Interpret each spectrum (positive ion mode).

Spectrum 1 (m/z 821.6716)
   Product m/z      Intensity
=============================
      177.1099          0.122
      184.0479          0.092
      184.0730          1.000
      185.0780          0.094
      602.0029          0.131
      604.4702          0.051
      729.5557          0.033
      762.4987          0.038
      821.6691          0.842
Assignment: Tentative composition C45H94N2O8P+. A better scan would help confirm this. RT 8.6 min.
Fragment ions: m/z 821.6691 C45H94N2O8P+ (precursor); m/z 604.4702 C33H67NO6P+; m/z 184.0730 C5H15NO4P+

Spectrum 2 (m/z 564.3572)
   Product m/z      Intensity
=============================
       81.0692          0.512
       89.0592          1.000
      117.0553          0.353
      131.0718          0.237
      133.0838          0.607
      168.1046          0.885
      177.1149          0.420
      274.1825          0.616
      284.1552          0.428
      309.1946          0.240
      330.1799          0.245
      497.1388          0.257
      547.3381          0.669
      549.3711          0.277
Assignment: Tentative composition C24H54NO13+. RT 8.3 min.

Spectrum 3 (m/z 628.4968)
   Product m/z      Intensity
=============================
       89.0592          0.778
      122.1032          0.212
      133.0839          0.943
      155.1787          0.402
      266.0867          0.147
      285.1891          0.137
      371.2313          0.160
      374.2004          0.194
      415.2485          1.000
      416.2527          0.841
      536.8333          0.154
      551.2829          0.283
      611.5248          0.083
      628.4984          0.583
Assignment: Tentative composition C32H70NO10+. A better scan would help confirm this. RT 8.4 min.

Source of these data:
Source: Tolypocladium inflatum
Acquired on: 6545 Q-TOF LC/MS
Preparation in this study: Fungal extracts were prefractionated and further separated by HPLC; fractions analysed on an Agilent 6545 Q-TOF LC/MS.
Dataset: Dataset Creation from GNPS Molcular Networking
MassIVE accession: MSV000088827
